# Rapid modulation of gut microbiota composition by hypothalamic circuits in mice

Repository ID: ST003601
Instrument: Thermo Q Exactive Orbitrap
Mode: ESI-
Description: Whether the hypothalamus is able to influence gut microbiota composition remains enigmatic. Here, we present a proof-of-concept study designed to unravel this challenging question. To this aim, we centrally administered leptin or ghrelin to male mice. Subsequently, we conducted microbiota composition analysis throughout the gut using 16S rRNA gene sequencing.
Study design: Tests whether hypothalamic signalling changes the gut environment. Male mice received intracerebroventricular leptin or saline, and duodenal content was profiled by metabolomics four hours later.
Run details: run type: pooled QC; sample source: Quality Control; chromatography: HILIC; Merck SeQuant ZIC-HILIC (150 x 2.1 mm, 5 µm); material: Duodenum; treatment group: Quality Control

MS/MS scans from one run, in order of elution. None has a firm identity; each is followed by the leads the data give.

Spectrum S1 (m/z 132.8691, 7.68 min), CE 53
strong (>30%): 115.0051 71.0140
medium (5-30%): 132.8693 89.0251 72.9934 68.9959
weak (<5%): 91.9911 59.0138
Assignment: No confident match or formula. The spectrum may be mixed.

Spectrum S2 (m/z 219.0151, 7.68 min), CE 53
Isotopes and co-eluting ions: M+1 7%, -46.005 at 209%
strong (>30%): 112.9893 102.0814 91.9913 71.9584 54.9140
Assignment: Tentative composition C7H7O8-. A better scan would help confirm this.

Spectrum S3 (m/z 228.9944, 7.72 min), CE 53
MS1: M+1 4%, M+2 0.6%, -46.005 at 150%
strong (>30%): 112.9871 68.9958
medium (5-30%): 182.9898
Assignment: Tentative composition C4H3F6O4-.
Peak formulas, by exact mass: 68.9958 = CF3- | 182.9898 = C3HF6O2- loss of CH2O2

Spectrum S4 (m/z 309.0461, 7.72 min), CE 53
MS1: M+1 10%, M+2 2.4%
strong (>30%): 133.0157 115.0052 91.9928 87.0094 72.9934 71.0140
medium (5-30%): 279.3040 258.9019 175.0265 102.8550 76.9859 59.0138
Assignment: Likely formula C10H14O11 ([M-H]-, ion C10H13O11-). A better scan would help confirm this.
Peak formulas, by exact mass: 59.0138 = C2H3O2- | 71.0140 = C3H3O2- | 72.9934 = C2HO3- | 87.0094 = C3H3O3-

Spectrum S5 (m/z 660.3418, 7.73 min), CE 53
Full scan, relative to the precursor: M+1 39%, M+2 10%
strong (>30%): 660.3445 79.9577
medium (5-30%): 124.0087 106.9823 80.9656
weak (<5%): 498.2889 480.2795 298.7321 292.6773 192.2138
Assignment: Likely formula C32H55NO11S ([M-H]-, ion C32H54NO11S-).
Peak formulas, by exact mass: 80.9656 = HO3S- | 660.3445 = C32H54NO11S- precursor
Structure candidates for C32H55NO11S [M-H]-, most likely first: CC(CCC(=O)NCCS(=O)(=O)O)C1CCC2C3C(O)CC4CC(OC5OC(CO)C(O)C(O)C5O)CCC4(C)C3CCC12C (in silico) (13%) | CC(CCC(=O)NCCS(=O)(=O)O)C1CCC2C3CCC4CC(OC5OC(CO)C(O)C(O)C5O)CCC4(C)C3CC(O)C12C (in silico) (5%) | something else (82%)

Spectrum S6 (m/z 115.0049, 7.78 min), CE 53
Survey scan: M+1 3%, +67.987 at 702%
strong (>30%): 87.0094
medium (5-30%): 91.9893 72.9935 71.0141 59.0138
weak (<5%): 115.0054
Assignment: Neutral losses: CO to 87.0094, CO2 to 71.0141. Small ions: 72.9935 C2HO3-, 71.0141 C3H3O2-, 59.0138 C2H3O2-.

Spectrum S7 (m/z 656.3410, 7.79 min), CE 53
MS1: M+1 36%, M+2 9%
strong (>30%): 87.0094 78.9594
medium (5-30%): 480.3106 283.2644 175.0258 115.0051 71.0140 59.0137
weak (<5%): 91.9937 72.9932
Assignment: Neutral losses: C6H8O6 to 480.3106. Small ions: 71.0140 C3H3O2-, 59.0137 C2H3O2-.

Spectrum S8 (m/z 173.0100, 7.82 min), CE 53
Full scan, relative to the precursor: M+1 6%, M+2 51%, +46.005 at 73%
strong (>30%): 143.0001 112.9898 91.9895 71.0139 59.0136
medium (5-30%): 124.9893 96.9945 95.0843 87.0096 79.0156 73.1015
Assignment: Neutral losses: CH2O to 143.0001, C2H4O2 to 112.9898, C3H2O3 to 87.0096. Small ions: 71.0139 C3H3O2-, 59.0136 C2H3O2-.

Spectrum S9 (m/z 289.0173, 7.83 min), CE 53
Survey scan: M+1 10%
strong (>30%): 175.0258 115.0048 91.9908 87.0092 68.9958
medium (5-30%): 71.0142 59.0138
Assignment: Likely Ascorbic acid, O=C1OC(C(O)CO)C(O)=C1O or a close isomer (C6H8O6, [M+CF3COO]-). Another ion of the same compound would help confirm this.
Peak formulas, by exact mass: 59.0138 = C2H3O2- | 68.9958 = CF3- | 71.0142 = C3H3O2- | 87.0092 = C3H3O3- | 115.0048 = CH4FO5-

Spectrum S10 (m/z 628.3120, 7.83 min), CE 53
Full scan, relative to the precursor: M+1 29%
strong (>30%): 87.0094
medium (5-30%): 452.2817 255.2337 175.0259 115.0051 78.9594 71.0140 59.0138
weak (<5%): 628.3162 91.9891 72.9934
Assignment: Small ions: 71.0140 C3H3O2-, 59.0138 C2H3O2-.

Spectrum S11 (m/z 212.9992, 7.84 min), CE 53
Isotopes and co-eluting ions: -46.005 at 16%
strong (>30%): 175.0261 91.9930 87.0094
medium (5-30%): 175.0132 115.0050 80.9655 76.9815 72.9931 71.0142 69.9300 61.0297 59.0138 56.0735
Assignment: Small ions: 72.9931 C2HO3-, 71.0142 C3H3O2-, 59.0138 C2H3O2-.

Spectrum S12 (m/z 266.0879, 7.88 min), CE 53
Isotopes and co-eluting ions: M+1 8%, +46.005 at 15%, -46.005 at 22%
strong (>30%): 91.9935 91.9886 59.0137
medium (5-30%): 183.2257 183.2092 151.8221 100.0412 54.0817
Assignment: Ion formula C9H16NO8-; adduct and structure open. Some main peaks are unassigned, so the spectrum may be mixed.

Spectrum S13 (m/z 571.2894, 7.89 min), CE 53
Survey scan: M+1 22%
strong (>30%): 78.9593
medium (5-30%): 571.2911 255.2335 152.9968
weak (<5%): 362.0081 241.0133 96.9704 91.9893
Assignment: Probably LPI 16:0, C25H49O12P, as [M-H]-.
Peak formulas, by exact mass: 78.9593 = O3P- | 152.9968 = C3H6O5P- | 255.2335 = C16H31O2- | 571.2911 = C25H48O12P- precursor

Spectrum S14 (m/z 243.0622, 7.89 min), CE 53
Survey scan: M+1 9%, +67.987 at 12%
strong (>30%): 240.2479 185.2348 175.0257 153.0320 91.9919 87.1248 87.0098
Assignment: Ion formula C9H11N2O6-; adduct and structure open. A better scan would help confirm this. Some main peaks are unassigned, so the spectrum may be mixed.

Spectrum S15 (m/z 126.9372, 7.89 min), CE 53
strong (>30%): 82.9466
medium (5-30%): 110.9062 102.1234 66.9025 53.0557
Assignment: Likely inorganic or metal-containing ion.
